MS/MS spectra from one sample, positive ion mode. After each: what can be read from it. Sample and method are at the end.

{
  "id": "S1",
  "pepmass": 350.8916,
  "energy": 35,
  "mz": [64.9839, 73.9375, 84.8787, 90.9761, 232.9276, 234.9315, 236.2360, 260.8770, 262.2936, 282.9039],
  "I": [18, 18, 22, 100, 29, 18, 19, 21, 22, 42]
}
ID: Likely inorganic or metal-containing ion. RT 854 s.

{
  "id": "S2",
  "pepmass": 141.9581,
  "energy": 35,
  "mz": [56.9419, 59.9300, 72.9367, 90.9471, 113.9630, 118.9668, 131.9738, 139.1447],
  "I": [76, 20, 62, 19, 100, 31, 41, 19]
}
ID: Likely inorganic or metal-containing ion. RT 855 s.

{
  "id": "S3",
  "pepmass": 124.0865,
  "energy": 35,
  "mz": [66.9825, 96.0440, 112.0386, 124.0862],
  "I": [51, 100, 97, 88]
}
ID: Best ion formula, uncertain: C6H10N3+. A better scan would help confirm this. The spectrum may be mixed. RT 856 s.

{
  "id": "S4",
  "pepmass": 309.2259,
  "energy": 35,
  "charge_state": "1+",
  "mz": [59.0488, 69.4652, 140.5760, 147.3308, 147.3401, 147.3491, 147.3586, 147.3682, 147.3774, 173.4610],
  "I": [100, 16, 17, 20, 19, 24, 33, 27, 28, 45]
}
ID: Ion formula C15H33O6+; adduct and structure open. A better scan would help confirm this. Much of the strong signal is not assigned to this ion. RT 857 s.

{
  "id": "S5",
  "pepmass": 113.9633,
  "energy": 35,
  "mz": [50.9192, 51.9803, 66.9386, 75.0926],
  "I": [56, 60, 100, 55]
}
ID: Likely inorganic or metal-containing ion. The spectrum may be mixed. RT 857 s.

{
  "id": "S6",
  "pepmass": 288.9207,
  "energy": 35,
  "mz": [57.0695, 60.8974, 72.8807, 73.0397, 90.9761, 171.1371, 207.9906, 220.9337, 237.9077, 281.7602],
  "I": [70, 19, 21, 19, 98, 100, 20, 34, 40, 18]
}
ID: No confident formula. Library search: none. RT 861 s.

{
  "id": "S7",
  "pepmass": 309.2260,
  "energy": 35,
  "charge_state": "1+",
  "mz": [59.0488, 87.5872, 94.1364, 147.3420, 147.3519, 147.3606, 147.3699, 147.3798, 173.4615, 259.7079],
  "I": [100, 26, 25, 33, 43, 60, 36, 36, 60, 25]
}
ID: Tentatively PPG (5), CC(O)COC(C)COC(C)COC(C)COC(C)CO (C15H32O6, [M+H]+). Much of the strong signal is not assigned to this ion. RT 861 s.

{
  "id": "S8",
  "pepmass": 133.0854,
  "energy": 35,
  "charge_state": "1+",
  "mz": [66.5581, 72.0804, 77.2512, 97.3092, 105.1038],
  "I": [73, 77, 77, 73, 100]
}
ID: Best ion formula, uncertain: C6H13O3+. A better scan would help confirm this. Much of the strong signal is not assigned to this ion. RT 862 s.

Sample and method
Organism: Homo sapiens
Mass spectrometer: Obitrap ID-X Tribrid
Study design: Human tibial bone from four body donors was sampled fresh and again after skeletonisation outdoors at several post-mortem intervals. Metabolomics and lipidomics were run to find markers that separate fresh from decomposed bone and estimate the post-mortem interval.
Decomposition stage: Fresh
Method: HILIC, positive ESI, metabolomics
Clinical group: deceased body donor
Material: tibial bone
Time: 2-10 days (fresh, pre-placement)
Study: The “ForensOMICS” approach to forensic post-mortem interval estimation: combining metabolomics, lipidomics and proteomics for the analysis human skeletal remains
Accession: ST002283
